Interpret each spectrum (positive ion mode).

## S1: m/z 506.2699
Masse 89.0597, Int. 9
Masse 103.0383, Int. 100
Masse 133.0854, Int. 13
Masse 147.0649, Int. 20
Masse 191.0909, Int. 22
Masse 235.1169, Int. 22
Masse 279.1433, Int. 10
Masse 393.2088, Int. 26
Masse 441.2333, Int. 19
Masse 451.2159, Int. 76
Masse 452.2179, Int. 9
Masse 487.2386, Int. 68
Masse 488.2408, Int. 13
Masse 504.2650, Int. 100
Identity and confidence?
By mass alone: 103.0383 C4H7O3+, 89.0597 C4H9O2+. Formula: undetermined. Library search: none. It comes off at 2.8 min.

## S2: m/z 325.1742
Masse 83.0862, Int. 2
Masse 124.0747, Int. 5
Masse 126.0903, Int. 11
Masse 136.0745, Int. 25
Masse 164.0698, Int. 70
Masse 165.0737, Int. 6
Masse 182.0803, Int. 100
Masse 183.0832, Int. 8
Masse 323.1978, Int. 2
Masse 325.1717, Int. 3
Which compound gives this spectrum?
Ion formula probably C16H25N2O5+. This ion alone may not settle the call. It comes off at 2.8 min.

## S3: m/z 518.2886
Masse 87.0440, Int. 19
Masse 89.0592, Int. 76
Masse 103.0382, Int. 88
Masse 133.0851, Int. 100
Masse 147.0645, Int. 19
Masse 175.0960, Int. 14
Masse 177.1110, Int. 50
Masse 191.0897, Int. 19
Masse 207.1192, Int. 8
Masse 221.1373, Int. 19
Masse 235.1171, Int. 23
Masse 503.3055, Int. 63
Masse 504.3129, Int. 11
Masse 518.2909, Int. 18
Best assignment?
By mass alone: 103.0382 C4H7O3+, 89.0592 C4H9O2+, 87.0440 C4H7O2+. Formula: undetermined. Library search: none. It comes off at 2.8 min.

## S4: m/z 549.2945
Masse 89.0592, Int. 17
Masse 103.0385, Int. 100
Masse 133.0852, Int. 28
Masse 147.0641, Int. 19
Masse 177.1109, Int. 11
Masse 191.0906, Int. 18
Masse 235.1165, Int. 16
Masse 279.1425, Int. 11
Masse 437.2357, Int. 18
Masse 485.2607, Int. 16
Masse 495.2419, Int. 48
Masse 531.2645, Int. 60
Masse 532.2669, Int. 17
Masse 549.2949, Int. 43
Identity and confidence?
By mass alone: 103.0385 C4H7O3+, 89.0592 C4H9O2+. Tentative formulas, best first: C29H45N2O6S+ (score 0.11, explains 89%). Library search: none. It comes off at 2.9 min.

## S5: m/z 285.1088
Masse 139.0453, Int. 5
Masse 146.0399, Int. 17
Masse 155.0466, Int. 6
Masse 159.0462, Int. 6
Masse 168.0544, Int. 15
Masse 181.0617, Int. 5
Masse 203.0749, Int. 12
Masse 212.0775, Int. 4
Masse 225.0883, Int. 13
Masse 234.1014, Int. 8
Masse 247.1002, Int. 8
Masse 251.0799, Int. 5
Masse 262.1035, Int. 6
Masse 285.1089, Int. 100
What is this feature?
Precursor loses C2H4O2 to 225.0883. Ion formula probably C15H18NaO4+. This scan alone may not settle the call. It comes off at 2.9 min.

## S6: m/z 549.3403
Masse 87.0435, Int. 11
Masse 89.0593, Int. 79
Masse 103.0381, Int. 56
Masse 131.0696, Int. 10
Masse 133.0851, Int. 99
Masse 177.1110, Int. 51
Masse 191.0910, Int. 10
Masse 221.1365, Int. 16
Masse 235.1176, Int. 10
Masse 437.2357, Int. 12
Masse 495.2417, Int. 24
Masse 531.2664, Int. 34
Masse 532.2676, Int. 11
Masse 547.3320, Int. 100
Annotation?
By mass alone: 103.0381 C4H7O3+, 89.0593 C4H9O2+, 87.0435 C4H7O2+. Formula: undetermined. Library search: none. It comes off at 2.9 min.

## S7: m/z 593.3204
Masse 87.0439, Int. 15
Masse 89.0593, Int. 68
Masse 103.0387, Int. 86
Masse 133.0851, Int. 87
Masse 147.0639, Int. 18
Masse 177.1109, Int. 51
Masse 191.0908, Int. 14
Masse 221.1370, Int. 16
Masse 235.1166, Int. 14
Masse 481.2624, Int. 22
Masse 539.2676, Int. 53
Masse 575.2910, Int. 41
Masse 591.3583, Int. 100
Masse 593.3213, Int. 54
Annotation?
By mass alone: 103.0387 C4H7O3+, 89.0593 C4H9O2+, 87.0439 C4H7O2+. Formula: undetermined. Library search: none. It comes off at 3.0 min.

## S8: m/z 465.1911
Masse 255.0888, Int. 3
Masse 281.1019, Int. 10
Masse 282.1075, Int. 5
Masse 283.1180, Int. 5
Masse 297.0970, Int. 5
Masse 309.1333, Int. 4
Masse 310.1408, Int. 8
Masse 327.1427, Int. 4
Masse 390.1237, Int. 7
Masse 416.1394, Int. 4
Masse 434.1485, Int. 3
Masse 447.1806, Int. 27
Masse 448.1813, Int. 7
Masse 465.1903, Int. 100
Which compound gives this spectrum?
Precursor loses H2O to 447.1806, CH5N to 434.1485. Ion formula probably C20H29N6O5S+. It comes off at 3.0 min.

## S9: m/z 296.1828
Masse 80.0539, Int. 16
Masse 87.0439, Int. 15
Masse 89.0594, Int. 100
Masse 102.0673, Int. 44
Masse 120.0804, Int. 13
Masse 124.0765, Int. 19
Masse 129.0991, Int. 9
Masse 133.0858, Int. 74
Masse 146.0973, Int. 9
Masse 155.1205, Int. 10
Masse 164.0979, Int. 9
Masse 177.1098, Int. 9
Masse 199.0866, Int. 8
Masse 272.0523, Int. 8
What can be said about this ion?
By mass alone: 120.0804 C8H10N+, 89.0594 C4H9O2+, 87.0439 C4H7O2+. Tentative formulas, best first: C16H26NO4+ (score 0.23, explains 53%). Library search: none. It comes off at 3.0 min.

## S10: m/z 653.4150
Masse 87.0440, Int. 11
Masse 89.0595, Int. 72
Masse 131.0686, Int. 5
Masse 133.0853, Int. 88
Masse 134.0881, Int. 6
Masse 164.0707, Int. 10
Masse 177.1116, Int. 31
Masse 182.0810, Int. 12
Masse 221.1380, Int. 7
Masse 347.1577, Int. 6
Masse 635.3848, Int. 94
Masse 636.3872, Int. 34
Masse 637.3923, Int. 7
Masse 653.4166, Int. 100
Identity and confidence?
By mass alone: 89.0595 C4H9O2+, 87.0440 C4H7O2+. Tentative formulas, best first: C31H61N2O12+ (score 0.09, explains 91%). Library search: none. It comes off at 3.0 min.

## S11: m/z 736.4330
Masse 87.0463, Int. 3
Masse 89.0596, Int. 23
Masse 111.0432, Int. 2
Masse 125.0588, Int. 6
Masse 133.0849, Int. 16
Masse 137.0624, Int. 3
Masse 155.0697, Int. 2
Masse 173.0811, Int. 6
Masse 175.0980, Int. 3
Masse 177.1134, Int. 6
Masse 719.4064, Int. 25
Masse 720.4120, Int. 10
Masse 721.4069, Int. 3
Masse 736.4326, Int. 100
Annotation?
Precursor loses NH3 to 719.4064. Ion formula probably C32H66NO17+. It comes off at 3.1 min.

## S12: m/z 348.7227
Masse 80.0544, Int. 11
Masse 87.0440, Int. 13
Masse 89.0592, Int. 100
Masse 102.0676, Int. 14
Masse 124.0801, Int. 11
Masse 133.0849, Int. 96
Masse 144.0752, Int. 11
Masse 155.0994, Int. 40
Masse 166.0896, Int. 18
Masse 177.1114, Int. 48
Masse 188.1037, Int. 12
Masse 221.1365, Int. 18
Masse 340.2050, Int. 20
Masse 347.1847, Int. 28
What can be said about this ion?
By mass alone: 144.0752 C5H10N3O2+, 89.0592 C4H9O2+, 87.0440 C4H7O2+. Formula: undetermined. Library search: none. It comes off at 3.1 min.

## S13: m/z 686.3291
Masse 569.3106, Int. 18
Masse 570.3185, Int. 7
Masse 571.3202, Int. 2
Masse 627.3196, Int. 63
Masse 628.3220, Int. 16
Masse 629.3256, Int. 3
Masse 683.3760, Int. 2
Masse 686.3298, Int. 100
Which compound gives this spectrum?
Tentative formulas, best first: C33H53NO12P+ (score 0.15, explains 94%). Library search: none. It comes off at 3.1 min.

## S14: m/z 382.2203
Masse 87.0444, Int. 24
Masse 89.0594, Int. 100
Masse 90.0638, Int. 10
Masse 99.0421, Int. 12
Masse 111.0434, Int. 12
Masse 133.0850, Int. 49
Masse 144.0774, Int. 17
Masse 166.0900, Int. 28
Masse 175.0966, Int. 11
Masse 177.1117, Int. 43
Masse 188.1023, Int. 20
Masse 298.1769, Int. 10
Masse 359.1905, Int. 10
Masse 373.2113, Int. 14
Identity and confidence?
Ion formula C20H32NO6+; adduct and structure open. This scan alone may not settle the call. It comes off at 3.1 min.

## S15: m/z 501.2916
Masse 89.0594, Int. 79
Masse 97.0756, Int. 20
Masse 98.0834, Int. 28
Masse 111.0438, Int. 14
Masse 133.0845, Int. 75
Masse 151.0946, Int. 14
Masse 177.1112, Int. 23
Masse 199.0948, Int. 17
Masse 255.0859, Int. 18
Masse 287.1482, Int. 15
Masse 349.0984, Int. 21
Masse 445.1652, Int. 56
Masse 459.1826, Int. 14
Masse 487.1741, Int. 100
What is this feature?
Ion formula probably C22H45O12+. This scan alone may not settle the call. It comes off at 3.2 min.

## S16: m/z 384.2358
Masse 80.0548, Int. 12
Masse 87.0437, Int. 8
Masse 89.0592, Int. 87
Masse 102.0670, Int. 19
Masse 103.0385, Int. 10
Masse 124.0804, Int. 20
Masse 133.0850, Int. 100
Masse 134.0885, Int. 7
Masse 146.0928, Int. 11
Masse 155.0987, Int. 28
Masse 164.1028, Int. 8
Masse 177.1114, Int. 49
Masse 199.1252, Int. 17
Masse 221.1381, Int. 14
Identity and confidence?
By mass alone: 103.0385 C4H7O3+, 89.0592 C4H9O2+, 87.0437 C4H7O2+. Tentative formulas, best first: C20H34NO6+ (score 0.24, explains 61%). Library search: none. It comes off at 3.2 min.

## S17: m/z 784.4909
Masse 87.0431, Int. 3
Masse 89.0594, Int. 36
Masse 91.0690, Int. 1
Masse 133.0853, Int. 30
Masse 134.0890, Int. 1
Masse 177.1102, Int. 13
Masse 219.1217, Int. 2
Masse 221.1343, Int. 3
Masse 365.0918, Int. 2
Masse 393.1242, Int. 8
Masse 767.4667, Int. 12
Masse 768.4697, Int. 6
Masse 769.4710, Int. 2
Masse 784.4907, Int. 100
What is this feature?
Precursor loses NH3 to 767.4667. [M+NH4]+ of C34H70O18, probably HO-PEG17-OH, OCCOCCOCCOCCOCCOCCOCCOCCOCCOCCOCCOCCOCCOCCOCCOCCOCCO. Class: Organooxygen compounds. It comes off at 3.2 min.
Possible structures for C34H70O18 [M+NH4]+ (probability): HO-PEG17-OH, OCCOCCOCCOCCOCCOCCOCCOCCOCCOCCOCCOCCOCCOCCOCCOCCOCCO: 78%; none of these: 22%

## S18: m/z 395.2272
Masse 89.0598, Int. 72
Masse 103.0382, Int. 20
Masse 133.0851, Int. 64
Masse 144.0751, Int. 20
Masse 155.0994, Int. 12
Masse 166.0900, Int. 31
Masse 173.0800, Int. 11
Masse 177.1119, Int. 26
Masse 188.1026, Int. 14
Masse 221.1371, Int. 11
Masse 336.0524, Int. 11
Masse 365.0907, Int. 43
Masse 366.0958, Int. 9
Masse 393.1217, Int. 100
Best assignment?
Peaks explained: 133.0851 C6H13O3+, 89.0598 C4H9O2+. Ion formula probably C18H35O9+. It comes off at 3.2 min.

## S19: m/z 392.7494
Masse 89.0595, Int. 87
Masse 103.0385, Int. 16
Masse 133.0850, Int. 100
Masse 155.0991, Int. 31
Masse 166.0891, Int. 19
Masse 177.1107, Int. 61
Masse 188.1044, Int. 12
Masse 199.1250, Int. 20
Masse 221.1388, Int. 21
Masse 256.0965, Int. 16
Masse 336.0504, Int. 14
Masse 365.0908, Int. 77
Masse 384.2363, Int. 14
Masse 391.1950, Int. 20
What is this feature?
By mass alone: 103.0385 C4H7O3+, 89.0595 C4H9O2+. Formula: undetermined. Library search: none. It comes off at 3.2 min.

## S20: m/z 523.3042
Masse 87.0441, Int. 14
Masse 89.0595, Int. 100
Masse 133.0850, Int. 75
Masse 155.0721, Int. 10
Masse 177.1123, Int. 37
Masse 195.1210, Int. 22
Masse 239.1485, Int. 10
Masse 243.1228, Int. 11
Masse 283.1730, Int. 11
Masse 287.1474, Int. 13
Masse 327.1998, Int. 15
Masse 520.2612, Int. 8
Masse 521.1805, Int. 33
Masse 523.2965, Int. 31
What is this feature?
Ion formula probably C32H43O6+. This scan alone may not settle the call. It comes off at 3.2 min.

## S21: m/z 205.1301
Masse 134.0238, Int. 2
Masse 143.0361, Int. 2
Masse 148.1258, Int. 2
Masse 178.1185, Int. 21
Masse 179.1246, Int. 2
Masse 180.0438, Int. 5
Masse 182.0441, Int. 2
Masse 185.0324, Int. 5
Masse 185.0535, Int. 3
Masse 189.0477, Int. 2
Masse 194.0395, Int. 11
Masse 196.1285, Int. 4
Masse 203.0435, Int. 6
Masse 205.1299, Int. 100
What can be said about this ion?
Precursor loses HCN to 178.1185. Ion formula C10H18N2NaO+; adduct and structure open. This scan alone may not settle the call. It comes off at 3.2 min.

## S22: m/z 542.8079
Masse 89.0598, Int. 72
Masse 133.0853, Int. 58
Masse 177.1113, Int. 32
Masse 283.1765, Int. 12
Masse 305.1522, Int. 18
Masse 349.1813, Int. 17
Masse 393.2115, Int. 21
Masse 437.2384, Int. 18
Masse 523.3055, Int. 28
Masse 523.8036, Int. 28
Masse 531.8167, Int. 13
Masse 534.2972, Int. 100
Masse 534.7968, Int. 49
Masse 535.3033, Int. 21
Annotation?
By mass alone: 89.0598 C4H9O2+. Formula: undetermined. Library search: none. It comes off at 3.2 min.

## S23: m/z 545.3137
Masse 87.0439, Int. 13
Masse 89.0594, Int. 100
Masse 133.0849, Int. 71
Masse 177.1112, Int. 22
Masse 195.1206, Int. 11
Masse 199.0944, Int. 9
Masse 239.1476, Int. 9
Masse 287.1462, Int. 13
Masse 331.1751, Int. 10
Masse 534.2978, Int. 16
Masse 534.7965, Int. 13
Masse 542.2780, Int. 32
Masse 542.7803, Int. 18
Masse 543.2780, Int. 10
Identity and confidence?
C24H49O13+; most likely C24H48O13 as [M+H]+. No structure assigned. This scan alone may not settle the call. It comes off at 3.3 min.
Possible structures for C24H48O13 [M+H]+ (probability): CC(=O)OCCOCCOCCOCCOCCOCCOCCOCCOCCOCCOCCO (in silico): 14%; none of these: 86%

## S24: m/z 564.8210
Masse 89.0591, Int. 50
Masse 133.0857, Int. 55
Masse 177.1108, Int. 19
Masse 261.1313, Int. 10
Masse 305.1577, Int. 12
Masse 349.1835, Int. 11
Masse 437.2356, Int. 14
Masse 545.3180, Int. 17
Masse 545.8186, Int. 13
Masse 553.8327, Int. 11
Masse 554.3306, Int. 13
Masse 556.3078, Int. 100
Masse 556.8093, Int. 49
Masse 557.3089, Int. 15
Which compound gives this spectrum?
By mass alone: 89.0591 C4H9O2+. Formula: undetermined. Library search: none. It comes off at 3.3 min.

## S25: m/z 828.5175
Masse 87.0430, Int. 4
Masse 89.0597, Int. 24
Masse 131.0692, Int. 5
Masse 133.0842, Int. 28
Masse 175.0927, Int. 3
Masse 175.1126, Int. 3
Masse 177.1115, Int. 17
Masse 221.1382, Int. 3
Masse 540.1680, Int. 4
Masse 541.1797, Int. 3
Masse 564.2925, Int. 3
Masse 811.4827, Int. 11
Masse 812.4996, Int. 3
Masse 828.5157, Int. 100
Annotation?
[M+NH4]+ of C36H74O19; best candidate, uncertain: OCCOCCOCCOCCOCCOCCOCCOCCOCCOCCOCCOCCOCCOCCOCCOCCOCCOCCO. Class: Organooxygen compounds. It comes off at 3.3 min.
Possible structures for C36H74O19 [M+NH4]+ (probability): OCCOCCOCCOCCOCCOCCOCCOCCOCCOCCOCCOCCOCCOCCOCCOCCOCCOCCO: 62%; none of these: 38%

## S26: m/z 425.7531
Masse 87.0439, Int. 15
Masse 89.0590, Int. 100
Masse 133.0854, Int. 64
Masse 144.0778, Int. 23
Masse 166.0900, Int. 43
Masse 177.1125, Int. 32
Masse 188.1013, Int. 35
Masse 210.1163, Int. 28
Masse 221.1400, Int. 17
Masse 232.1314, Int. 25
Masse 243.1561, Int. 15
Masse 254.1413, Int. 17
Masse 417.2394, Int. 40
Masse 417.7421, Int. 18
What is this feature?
By mass alone: 89.0590 C4H9O2+, 87.0439 C4H7O2+. Formula: undetermined. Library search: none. It comes off at 3.3 min.

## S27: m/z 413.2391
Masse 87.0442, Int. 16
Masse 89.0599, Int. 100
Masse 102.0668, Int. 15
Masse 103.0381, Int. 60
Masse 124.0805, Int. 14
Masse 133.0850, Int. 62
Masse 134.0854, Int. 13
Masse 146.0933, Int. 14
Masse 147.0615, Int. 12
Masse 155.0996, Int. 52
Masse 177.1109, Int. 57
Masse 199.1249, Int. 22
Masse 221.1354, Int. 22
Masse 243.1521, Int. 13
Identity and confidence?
Likely magnesium adduct ion: MgC15H39N3O6S+. It comes off at 3.3 min.

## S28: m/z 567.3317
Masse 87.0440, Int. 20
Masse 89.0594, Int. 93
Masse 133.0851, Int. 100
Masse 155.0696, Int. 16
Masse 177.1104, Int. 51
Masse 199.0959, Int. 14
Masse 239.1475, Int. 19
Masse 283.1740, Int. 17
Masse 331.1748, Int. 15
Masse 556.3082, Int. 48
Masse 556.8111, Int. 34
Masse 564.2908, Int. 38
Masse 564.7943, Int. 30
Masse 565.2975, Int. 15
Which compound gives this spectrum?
By mass alone: 89.0594 C4H9O2+, 87.0440 C4H7O2+. Formula: undetermined. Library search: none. It comes off at 3.3 min.

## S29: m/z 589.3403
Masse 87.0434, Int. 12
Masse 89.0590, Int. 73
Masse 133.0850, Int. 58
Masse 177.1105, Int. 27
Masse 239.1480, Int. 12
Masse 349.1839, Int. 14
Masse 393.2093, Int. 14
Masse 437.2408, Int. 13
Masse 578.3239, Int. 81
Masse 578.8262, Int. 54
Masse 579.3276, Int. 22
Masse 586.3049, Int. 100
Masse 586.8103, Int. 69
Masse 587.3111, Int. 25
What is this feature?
Ion formula C26H53O14+; adduct and structure open. This scan alone may not settle the call. It comes off at 3.3 min.

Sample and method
Organism or sample type: Homo sapiens
Acquired on: maXis impact HD
Preparation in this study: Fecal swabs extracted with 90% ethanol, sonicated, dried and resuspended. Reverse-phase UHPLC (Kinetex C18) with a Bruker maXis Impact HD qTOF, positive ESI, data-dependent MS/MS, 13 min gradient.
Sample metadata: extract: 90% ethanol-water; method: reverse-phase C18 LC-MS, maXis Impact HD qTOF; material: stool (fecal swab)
Dataset: American Gut Phase 1 - Metabolomics
